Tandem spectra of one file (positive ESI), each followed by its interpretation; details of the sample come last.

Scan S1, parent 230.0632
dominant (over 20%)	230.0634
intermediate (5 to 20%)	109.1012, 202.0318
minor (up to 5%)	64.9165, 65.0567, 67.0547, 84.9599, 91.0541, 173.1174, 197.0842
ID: Losses from the precursor: C2H4 to 202.0318. Small ions: 91.0541 C7H7+. tR 313 s.

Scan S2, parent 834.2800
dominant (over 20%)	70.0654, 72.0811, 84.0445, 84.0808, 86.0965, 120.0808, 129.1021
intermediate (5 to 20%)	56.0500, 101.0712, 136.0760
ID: Small ions: 136.0760 C8H10NO+, 129.1021 C6H13N2O+, 120.0808 C8H10N+, 101.0712 C4H9N2O+, 86.0965 C5H12N+, 84.0808 C5H10N+, 84.0445 C4H6NO+, 72.0811 C4H10N+, 70.0654 C4H8N+, 56.0500 C3H6N+. Often a marker: 136.0760 (tyrosine immonium), 120.0808 (phenylalanine immonium), 86.0965 (leucine or isoleucine immonium); isomers are possible. tR 315 s.

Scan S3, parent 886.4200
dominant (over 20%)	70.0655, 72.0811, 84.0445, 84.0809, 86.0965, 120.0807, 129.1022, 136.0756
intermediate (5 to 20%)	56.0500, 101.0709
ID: Small ions: 136.0756 C8H10NO+, 129.1022 C6H13N2O+, 120.0807 C8H10N+, 101.0709 C4H9N2O+, 86.0965 C5H12N+, 84.0809 C5H10N+, 84.0445 C4H6NO+, 72.0811 C4H10N+, 70.0655 C4H8N+, 56.0500 C3H6N+. Often a marker: 136.0756 (tyrosine immonium), 120.0807 (phenylalanine immonium), 86.0965 (leucine or isoleucine immonium); isomers are possible. tR 316 s.

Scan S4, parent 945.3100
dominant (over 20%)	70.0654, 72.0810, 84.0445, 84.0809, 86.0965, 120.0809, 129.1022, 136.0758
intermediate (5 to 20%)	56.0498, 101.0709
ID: Small ions: 136.0758 C8H10NO+, 129.1022 C6H13N2O+, 120.0809 C8H10N+, 101.0709 C4H9N2O+, 86.0965 C5H12N+, 84.0809 C5H10N+, 84.0445 C4H6NO+, 72.0810 C4H10N+, 70.0654 C4H8N+, 56.0498 C3H6N+. Often a marker: 136.0758 (tyrosine immonium), 120.0809 (phenylalanine immonium), 86.0965 (leucine or isoleucine immonium); isomers are possible. tR 317 s.

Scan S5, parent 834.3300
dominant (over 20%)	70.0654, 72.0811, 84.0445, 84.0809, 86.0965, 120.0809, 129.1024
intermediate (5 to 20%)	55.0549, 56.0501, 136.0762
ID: Small ions: 136.0762 C8H10NO+, 129.1024 C6H13N2O+, 120.0809 C8H10N+, 86.0965 C5H12N+, 84.0809 C5H10N+, 84.0445 C4H6NO+, 72.0811 C4H10N+, 70.0654 C4H8N+, 56.0501 C3H6N+, 55.0549 C4H7+. Often a marker: 136.0762 (tyrosine immonium), 120.0809 (phenylalanine immonium), 86.0965 (leucine or isoleucine immonium); isomers are possible. tR 320 s.

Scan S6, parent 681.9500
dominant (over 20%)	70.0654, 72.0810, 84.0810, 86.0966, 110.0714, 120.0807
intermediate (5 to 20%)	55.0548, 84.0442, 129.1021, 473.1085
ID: Small ions: 129.1021 C6H13N2O+, 120.0807 C8H10N+, 110.0714 C5H8N3+, 86.0966 C5H12N+, 84.0810 C5H10N+, 84.0442 C4H6NO+, 72.0810 C4H10N+, 70.0654 C4H8N+, 55.0548 C4H7+. Often a marker: 120.0807 (phenylalanine immonium), 110.0714 (histidine immonium), 86.0966 (leucine or isoleucine immonium); isomers are possible. tR 321 s.

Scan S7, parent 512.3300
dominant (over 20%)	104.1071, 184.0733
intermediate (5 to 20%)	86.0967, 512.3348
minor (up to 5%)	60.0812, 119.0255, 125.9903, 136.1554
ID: Small ions: 104.1071 C5H14NO+, 86.0967 C5H12N+. Often a marker: 104.1071 (choline); isomers are possible. tR 343 s.

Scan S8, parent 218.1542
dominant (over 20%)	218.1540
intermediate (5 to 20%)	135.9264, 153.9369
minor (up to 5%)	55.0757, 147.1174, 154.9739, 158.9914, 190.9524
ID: Ion formula probably C14H20NO+. Another ion of the same compound would help confirm this. tR 391 s.

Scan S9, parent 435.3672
dominant (over 20%)	89.0597, 133.0860
intermediate (5 to 20%)	83.9167, 113.0005, 127.8603, 135.0450, 151.0967 [C6H15O4+], 169.0260, 195.1233 [C8H19O5+], 239.1498 [C10H23O6+]
ID: [M+H]+ of C24H50O6; a weak lead is CCCCCCCCCCCCCCOCCOCCOCCOCCOCCO or something close to it. Confidence 0.69. tR 468 s.
Candidates for C24H50O6 [M+H]+, with the chance of each: CCCCCCCCCCCCCCOCCOCCOCCOCCOCCO 69%; not listed 31%

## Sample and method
Organism or sample type: Mus musculus
Instrument: Q Exactive
Study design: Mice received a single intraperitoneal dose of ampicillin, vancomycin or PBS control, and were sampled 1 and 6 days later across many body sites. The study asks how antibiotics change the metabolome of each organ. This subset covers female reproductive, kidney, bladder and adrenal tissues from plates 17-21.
Extract: methanol-water (1:1)
Sex: female
Material: kidney
Method: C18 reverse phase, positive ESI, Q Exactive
Title: ABX 3D Mouse Plates 17-21
Keywords: Antibiotics, mouse models
